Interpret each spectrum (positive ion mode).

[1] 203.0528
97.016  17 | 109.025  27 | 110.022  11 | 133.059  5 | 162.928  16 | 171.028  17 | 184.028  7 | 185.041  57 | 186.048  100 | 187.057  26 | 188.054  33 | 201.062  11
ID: Composition C12H11OS+; not identified further. Much of the strong signal is not assigned to this ion. RT = 238 s

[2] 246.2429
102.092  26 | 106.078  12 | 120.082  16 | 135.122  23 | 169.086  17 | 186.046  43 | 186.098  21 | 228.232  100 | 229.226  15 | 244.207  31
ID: Mass differences fit H2O to 228.232. Small ions: 102.092 C5H12NO+. No formula scored well. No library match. RT = 255 s

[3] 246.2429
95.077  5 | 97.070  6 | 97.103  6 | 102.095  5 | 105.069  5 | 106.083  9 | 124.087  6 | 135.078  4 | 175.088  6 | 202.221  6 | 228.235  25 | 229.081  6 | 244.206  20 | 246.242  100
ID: Ion formula probably C14H32NO2+. RT = 257 s

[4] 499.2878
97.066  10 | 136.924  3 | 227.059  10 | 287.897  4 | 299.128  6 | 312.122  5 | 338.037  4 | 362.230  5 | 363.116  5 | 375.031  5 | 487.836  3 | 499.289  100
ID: Ion formula probably C24H44NaO9+. Another ion of the same compound would help confirm this. RT = 283 s

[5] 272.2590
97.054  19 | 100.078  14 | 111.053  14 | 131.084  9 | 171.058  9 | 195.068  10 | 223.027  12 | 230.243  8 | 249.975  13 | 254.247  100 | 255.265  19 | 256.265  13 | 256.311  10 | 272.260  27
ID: Ion formula probably C16H34NO2+. RT = 303 s

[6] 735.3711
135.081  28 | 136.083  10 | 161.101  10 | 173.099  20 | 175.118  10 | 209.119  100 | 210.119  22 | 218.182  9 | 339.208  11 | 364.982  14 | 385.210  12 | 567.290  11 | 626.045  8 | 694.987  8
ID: Likely formula C42H54O11 ([M+H]+, ion C42H55O11+). A better scan would help confirm this. (p = 0.88). RT = 307 s.
Annotated peaks: m/z 135.081 C9H11O+ | m/z 209.119 C12H17O3+ | m/z 385.210 C16H33O10+
Possible structures for C42H54O11 [M+H]+ (probability): CC(C)(c1ccc(OCC(O)CO)cc1)c1ccc(OCC(O)COCC(O)COc2ccc(C(C)(C)c3ccc(OCC(O)CO)cc3)cc2)cc1 (in silico): 0.16 | CC(C)(c1ccc(OCC(O)CO)cc1)c1ccc(OCC(O)COC(CO)COc2ccc(C(C)(C)c3ccc(OCC(O)CO)cc3)cc2)cc1: 0.10 | none of these: 0.74

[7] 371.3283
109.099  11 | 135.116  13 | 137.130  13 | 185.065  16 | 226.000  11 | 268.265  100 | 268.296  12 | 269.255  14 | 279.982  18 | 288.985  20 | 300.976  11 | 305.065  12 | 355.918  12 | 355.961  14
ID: Ion formula probably C21H43N2O3+. A better scan would help confirm this. Much of the strong signal is not assigned to this ion. RT = 326 s

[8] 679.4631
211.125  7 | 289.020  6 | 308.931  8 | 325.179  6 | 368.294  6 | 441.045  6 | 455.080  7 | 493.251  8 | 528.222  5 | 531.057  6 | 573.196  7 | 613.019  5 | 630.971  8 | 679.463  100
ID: Ion formula probably C33H68NaO12+. Another ion of the same compound would help confirm this. RT = 331 s

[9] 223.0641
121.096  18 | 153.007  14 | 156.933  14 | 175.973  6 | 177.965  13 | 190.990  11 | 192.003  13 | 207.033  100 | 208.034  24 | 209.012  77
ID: Reads as siloxane background ion. (p = 0.95). RT = 341 s

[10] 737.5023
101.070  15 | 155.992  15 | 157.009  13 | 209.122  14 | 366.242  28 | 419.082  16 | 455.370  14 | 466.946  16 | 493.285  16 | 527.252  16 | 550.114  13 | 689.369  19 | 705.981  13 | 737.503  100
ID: Ion formula probably C36H74NaO13+. Another ion of the same compound would help confirm this. Much of the strong signal is not assigned to this ion. RT = 346 s

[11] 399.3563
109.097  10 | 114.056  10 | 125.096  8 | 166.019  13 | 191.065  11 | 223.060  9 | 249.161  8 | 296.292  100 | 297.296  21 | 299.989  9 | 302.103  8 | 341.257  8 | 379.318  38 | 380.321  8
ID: Ion formula probably C23H47N2O3+. A better scan would help confirm this. RT = 360 s

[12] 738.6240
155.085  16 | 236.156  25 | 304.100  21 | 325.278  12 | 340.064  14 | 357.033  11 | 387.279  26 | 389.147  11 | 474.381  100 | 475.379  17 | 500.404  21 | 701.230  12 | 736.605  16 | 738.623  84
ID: Ion formula probably C44H84NO7+. (p = 0.58). RT = 415 s.
Annotated peaks: m/z 155.085 C12H11+ | m/z 236.156 C18H20+• | m/z 325.278 C23H35N+• | m/z 387.279 C24H37NO3+• | m/z 474.381 C26H52NO6+ | m/z 738.623 C44H84NO7+ precursor

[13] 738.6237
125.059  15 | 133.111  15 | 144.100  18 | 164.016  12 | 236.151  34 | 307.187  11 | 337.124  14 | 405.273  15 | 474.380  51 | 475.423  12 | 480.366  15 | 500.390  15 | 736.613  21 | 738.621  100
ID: Ion formula probably C44H84NO7+. RT = 418 s

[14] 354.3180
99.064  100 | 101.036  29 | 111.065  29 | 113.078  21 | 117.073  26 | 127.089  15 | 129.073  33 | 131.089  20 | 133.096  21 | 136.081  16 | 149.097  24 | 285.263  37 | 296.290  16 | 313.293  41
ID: Small ions: 149.097 C10H13O+, 133.096 C5H13N2O2+. No formula scored well. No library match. RT = 425 s

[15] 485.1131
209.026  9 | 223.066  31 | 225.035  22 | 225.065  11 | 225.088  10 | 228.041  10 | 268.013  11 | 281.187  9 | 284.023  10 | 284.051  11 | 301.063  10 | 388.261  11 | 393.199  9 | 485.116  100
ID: Ion formula probably C23H21F3N2NaO3S+. Another ion of the same compound would help confirm this. (p = 0.89). RT = 428 s

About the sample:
Acquired on: maXis
Run type: blank
Method: UPLC C18 reversed phase, maXis Q-TOF, ESI positive
Title: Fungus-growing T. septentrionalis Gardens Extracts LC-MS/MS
Tags: Trachymyrmex septentrionalis
